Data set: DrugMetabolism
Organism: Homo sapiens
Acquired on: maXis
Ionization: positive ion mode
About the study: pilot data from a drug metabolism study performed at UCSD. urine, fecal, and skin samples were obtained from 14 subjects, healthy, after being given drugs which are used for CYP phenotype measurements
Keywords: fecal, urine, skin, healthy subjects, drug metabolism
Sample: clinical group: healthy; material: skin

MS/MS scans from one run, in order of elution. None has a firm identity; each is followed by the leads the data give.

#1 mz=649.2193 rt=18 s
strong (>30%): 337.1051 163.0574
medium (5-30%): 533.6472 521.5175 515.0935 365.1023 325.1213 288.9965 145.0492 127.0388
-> Fragments: 365.1023 C14H21O11+, 337.1051 C20H17O5+, 325.1213 C23H17O2+, 145.0492 C6H9O4+, 127.0388 C6H7O3+. Tentative composition C24H41O20+. Confidence 0.84.

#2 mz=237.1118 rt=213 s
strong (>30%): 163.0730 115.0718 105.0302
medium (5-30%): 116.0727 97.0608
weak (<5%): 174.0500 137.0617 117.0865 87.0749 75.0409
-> Likely formula C13H16O4 ([M+H]+, ion C13H17O4+). Likely class: Benzene and substituted derivatives. A better scan would help confirm this. Confidence 0.93.
Candidates for C13H16O4 [M+H]+, with the chance of each: 3-propanoyloxypropyl benzoate, CCC(=O)OCCCOC(=O)c1ccccc1 (0.10); CC(=O)COCC(C)OC(=O)c1ccccc1 (in silico) (0.05); none of these (0.85)

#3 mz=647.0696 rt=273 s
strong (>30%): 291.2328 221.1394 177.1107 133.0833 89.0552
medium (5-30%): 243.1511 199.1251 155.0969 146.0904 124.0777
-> Small ions: 146.0904 C5H12N3O2+. No confident formula. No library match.

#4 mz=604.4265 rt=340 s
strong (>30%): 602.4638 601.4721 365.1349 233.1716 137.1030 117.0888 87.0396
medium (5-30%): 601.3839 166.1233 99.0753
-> Small ions: 166.1233 C10H16NO+. No confident formula. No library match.

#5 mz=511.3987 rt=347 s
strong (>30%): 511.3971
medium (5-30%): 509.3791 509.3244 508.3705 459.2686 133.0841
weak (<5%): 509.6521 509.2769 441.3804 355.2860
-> Tentative composition C28H56NaO6+. This ion alone may not settle the call.

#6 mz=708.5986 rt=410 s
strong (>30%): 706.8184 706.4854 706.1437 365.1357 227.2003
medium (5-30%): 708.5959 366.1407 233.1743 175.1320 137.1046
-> Main product ions: 233.1743 C12H25O4+, 227.2003 C14H27O2+, 175.1320 C9H19O3+. Tentative composition C39H82NO9+. Some main peaks are unassigned, so the spectrum may be mixed.
